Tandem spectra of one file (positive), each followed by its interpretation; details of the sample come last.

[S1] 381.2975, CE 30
- Top, over 60%: 381.2971 [C21H42NaO4+ precursor]
- High, 25 to 60%: 229.1299
- Mid, 5 to 25%: 89.0596,83.0854 [C6H11+],59.0491 [C3H7O+],57.0698 [C4H9+]
- Low, up to 5%: 159.1378 [C9H19O2+],103.0752 [C5H11O2+]
-> The ion is C21H42NaO4+. Class: Glycerolipids. This ion alone may not settle the call.

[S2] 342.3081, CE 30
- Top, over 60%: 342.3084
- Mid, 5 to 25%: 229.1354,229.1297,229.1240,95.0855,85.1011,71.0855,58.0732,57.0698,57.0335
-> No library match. Formula: undetermined. Low-mass fragments fit 95.0855 C7H11+, 85.1011 C6H13+, 71.0855 C5H11+, 57.0698 C4H9+, 57.0335 C3H5O+.

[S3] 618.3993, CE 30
- Top, over 60%: 545.3108 [C31H45O8+],323.1852 [C18H27O5+],267.1227 [C14H19O5+],163.1119 [C11H15O+]
- High, 25 to 60%: 527.3007,489.2477 [C27H37O8+],471.2374,415.1754,107.0490 [C7H7O+]
- Mid, 5 to 25%: 83.0491 [C5H7O+]
-> Likely formula C35H52O8 ([M+NH4]+, ion C35H56NO8+).
Structure candidates for C35H52O8 [M+NH4]+, most likely first: CC(C)(C)c1cc(CCC(=O)OCC(CO)(CO)COC(=O)CCc2cc(C(C)(C)C)c(O)c(C(C)(C)C)c2)ccc1O (in silico) 0.16; not listed 0.84
